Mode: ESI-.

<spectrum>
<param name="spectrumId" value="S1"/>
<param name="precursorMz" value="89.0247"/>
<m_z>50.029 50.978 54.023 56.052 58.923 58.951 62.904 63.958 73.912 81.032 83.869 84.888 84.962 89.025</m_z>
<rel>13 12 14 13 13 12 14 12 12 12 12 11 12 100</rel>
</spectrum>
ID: Ion formula C3H5O3-; adduct and structure open. Some main peaks are unassigned, so the spectrum may be mixed. tR 48.0 min. CE 37.

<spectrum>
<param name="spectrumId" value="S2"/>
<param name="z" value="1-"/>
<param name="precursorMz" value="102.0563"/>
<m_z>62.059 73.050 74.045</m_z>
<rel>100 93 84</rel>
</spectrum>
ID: Ion formula C4H8NO2-; adduct and structure open. Some main peaks are unassigned, so the spectrum may be mixed. tR 48.0 min. CE 37.

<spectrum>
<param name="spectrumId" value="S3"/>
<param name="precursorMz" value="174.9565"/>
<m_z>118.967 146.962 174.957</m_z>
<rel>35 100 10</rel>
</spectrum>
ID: Reads as inorganic or metal-containing ion. Confidence 0.80. tR 48.1 min. CE 37.

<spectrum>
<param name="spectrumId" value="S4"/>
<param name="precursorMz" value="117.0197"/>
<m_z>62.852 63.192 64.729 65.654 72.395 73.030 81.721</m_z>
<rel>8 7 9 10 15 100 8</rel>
<ion>"" "" "" "" "" "C3H5O2-" ""</ion>
</spectrum>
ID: Ion formula C4H5O4-; adduct and structure open. This scan alone may not settle the call. Confidence 0.97. tR 48.1 min. CE 37.

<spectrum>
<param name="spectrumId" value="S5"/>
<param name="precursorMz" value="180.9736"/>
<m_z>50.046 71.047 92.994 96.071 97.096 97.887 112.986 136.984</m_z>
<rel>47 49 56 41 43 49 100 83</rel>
<ion>"" "" "" "" "" "" "C2F3O2-" "C2HF3NaO2-"</ion>
</spectrum>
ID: C3HF3NaO4-; most likely C2HF3O2 as [M-H+HCOONa]-. No structure assigned. This ion alone may not settle the call. Confidence 0.81. tR 48.2 min. CE 37.

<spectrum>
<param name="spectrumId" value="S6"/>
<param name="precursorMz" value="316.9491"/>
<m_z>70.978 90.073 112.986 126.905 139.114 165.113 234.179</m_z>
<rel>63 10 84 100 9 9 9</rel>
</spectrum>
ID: Reads as inorganic or metal-containing ion. Confidence 0.80. The spectrum may be mixed. tR 48.2 min. CE 37.

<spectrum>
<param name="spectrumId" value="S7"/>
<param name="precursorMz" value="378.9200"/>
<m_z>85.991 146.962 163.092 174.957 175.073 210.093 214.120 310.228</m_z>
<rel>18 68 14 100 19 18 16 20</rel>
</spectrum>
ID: Reads as inorganic or metal-containing ion. This scan alone may not settle the call. Confidence 0.78. tR 48.2 min. CE 37.

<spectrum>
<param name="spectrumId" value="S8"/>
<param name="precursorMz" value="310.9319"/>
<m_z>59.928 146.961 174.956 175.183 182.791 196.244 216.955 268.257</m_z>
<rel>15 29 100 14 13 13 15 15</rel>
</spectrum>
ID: Reads as inorganic or metal-containing ion. Confidence 0.65. tR 48.2 min. CE 37.

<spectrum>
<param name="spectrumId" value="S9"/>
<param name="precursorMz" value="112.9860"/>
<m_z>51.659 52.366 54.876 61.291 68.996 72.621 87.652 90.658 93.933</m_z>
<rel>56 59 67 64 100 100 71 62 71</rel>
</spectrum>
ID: Ion formula C2F3O2-; adduct and structure open. This scan alone may not settle the call. Some main peaks are unassigned, so the spectrum may be mixed. tR 48.3 min. CE 37.

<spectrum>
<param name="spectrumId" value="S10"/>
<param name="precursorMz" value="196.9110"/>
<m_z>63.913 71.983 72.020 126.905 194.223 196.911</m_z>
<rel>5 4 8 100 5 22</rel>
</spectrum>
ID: Reads as inorganic or metal-containing ion. Confidence 0.65. tR 48.3 min. CE 37.

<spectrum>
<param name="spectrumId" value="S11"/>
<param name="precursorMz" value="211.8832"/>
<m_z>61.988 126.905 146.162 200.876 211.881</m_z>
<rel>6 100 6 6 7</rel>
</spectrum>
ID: Reads as inorganic or metal-containing ion. Confidence 0.65. tR 48.3 min. CE 37.

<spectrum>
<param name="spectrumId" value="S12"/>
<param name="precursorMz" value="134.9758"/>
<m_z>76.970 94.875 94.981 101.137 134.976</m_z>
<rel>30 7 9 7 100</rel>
<ion>"CHO2S-" "" "" "" "C3H3O4S- precursor"</ion>
</spectrum>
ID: Best ion formula, uncertain: C3H3O4S-. Confidence 0.69. tR 48.3 min. CE 37.

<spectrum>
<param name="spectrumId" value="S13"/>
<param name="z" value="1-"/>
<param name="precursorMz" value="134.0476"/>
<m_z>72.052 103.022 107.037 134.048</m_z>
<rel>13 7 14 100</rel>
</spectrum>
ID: C5H4N5-; most likely C5H5N5 as [M-H]-. No structure assigned. tR 48.3 min. CE 37.

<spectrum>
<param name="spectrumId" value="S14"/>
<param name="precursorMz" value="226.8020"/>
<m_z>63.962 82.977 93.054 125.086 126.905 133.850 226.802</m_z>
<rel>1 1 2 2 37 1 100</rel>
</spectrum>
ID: Reads as inorganic or metal-containing ion. Confidence 0.65. tR 48.3 min. CE 37.

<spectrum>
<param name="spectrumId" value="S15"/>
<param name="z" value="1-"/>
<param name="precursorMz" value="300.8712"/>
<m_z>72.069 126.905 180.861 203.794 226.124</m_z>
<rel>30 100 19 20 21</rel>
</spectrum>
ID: Reads as inorganic or metal-containing ion. Confidence 0.65. tR 48.3 min. CE 37.

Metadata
Organism: Mus musculus
Mass spectrometer: Thermo Q Exactive Plus Orbitrap
This injection: time: 60 min after glutamine; material: primary hepatocytes; genotype: wild type; treatment: 5 mM glutamine resupply after glutamine-free medium; chromatography: Other; HILICpak VT50 2D column (150 mm x 2.0 mm, 5 µm particle size, Shodex, Japan)
Study: GLS2KO vs WT mouse hepatocytes
Accession: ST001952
